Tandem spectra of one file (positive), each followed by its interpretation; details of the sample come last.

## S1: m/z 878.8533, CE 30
67.9796 9
69.0699 15 C5H9+
71.0854 100 C5H11+
74.0963 22
74.9979 9
81.0701 21 C6H9+
83.0858 17 C6H11+
84.9769 9
85.1010 74 C6H13+
88.1121 18
95.0856 22 C7H11+
97.1011 18 C7H13+
99.1173 11 C7H15+
111.1170 13 C8H15+
135.1167 13 C10H15+
347.9157 10
549.5197 12
551.5421 11
577.5186 34
579.5326 44 C37H71O4+
591.5288 18
605.5502 39
-> Tentative composition C56H112NO5+. A better scan would help confirm this. Confidence 0.79. RT = 28.8 min

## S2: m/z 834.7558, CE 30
67.0542 3
69.0697 4 C5H9+
71.0854 4
79.0372 2
81.0698 6 C6H9+
83.0852 6 C6H11+
92.0094 12
95.0852 7 C7H11+
97.1009 3
121.1010 4
135.1161 3
173.9768 3
241.9765 3
265.2290 3
283.2624 100 C18H35O2+
311.2924 24
355.3840 3
550.5494 4
563.5005 5 C36H67O4+
578.5820 18
-> Tentative composition C52H100NO6+. Confidence 0.51. The spectrum may be mixed. RT = 29.0 min

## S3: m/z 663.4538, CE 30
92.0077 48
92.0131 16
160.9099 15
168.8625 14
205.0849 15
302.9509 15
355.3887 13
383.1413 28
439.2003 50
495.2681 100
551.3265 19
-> Ion formula C42H64O4P+; adduct and structure open. A better scan would help confirm this. RT = 28.9 min

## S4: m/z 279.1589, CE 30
57.0699 6 C4H9+
71.0855 6 C5H11+
149.0230 100 C8H5O3+
167.0338 4
-> [M+H]+ of C16H22O4; best candidate, uncertain: MEHP, CCCCC(CC)COC(=O)c1ccccc1C(=O)O. Likely class: Benzene and substituted derivatives. Confidence 0.66. RT = 28.9 min.
Candidates for C16H22O4 [M+H]+, with the chance of each: MEHP, CCCCC(CC)COC(=O)c1ccccc1C(=O)O (66%); Octyl hydrogen phthalate, CCCCCCCCOC(=O)c1ccccc1C(=O)O (4%); none of these (30%)

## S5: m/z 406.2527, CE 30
91.0540 1 C7H7+
92.0065 1
92.0124 1
119.0854 2 C9H11+
196.1121 3 C14H14N+
391.2243 1
406.2522 100 C30H32N+ precursor
-> [M+H]+ of C30H31N; best candidate, uncertain: diAMS, CC(C)(c1ccccc1)c1ccc(Nc2ccc(C(C)(C)c3ccccc3)cc2)cc1. Confidence 0.68. RT = 29.0 min.
Candidates for C30H31N [M+H]+, with the chance of each: diAMS, CC(C)(c1ccccc1)c1ccc(Nc2ccc(C(C)(C)c3ccccc3)cc2)cc1 (68%); none of these (32%)

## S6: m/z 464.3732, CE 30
57.0700 3
74.0963 100 C4H12N+
149.0231 3
-> Tentative composition C28H50NO4+. Confidence 0.78. RT = 28.8 min

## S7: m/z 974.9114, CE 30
69.0698 61 C5H9+
71.0854 36 C5H11+
74.9822 24
81.0696 59 C6H9+
83.0855 61 C6H11+
92.0087 100
95.0853 87 C7H11+
97.1010 57 C7H13+
102.1271 28
103.9345 22
109.1009 65 C8H13+
111.1165 47 C8H15+
135.1161 37 C10H15+
156.8626 25
558.9470 29
563.4970 79
591.5347 67 C38H71O4+
675.6206 76
687.6268 48 C45H83O4+
701.6458 67
703.6605 33 C46H87O4+
-> Ion formula C62H120NO6+; adduct and structure open. Confidence 1.00. RT = 28.9 min

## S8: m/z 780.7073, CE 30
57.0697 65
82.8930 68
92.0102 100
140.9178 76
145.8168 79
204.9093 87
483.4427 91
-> Tentative composition C48H94NO6+. A better scan would help confirm this. Much of the strong signal is not assigned to this ion. RT = 28.9 min

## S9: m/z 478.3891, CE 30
88.1118 100 C5H14N+
-> Tentative composition C29H52NO4+. A better scan would help confirm this. Confidence 0.79. RT = 28.9 min

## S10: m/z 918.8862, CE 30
69.0699 31 C5H9+
71.0854 100 C5H11+
83.0852 49 C6H11+
85.1010 72 C6H13+
88.1117 73
102.1278 28
183.2126 34
199.1325 30 C11H19O3+
225.9680 31
737.1468 32
-> Tentative composition C59H116NO5+. A better scan would help confirm this. Confidence 0.79. RT = 29.0 min

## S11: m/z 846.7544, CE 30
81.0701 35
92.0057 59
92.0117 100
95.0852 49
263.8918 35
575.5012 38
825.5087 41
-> Tentative composition C53H100NO6+. RT = 28.8 min

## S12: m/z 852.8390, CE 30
71.0853 100 C5H11+
81.0701 13 C6H9+
83.0858 11 C6H11+
85.1010 71 C6H13+
92.0081 22
95.0856 13 C7H11+
267.2667 9 C18H35O+
318.9733 8
355.2680 8
375.0019 9
579.5532 27
694.6148 11
-> Ion C54H110NO5+, likely [M+NH4]+ of C54H106O5; structure open. A better scan would help confirm this. Confidence 0.72. RT = 29.0 min

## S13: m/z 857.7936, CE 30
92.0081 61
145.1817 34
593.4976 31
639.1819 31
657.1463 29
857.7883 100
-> Tentative composition C54H106NaO5+. Another ion of the same compound would help confirm this. RT = 28.9 min

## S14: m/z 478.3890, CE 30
88.1118 100 C5H14N+
-> Tentative composition C29H52NO4+. Confidence 0.81. RT = 28.8 min

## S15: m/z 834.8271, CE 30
67.0540 7 C5H7+
69.0698 8 C5H9+
71.0855 9 C5H11+
81.0696 10 C6H9+
83.0855 8 C6H11+
85.1010 8 C6H13+
95.0853 11 C7H11+
99.0458 4
99.0519 5
109.1017 5 C8H13+
147.0745 5
149.1325 5 C11H17+
161.1606 5
283.2627 100 C18H35O2+
311.2928 50 C20H39O2+
314.7995 5
549.4887 6
550.5557 7 C36H72NO2+
561.4826 6
563.5013 10
578.5835 14
598.8530 6
834.8248 20 C54H108NO4+ precursor
-> Tentative composition C54H108NO4+. A better scan would help confirm this. Confidence 0.81. RT = 28.9 min

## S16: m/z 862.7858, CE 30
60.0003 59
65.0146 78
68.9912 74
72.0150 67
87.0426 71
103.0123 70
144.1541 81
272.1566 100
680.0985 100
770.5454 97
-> Tentative composition C54H104NO6+. Much of the strong signal is not assigned to this ion. RT = 29.0 min

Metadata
Species: Mus musculus
Acquired on: Thermo Q Exactive Orbitrap
Run details: genotype: wild type; dose: 100 uM; material: differentiated adipocytes (cultured cells); time: 96 h; strain: 3T3-L1; treatment: odd-chain fatty acid mix (FA 15:0, FA 17:0)
Project: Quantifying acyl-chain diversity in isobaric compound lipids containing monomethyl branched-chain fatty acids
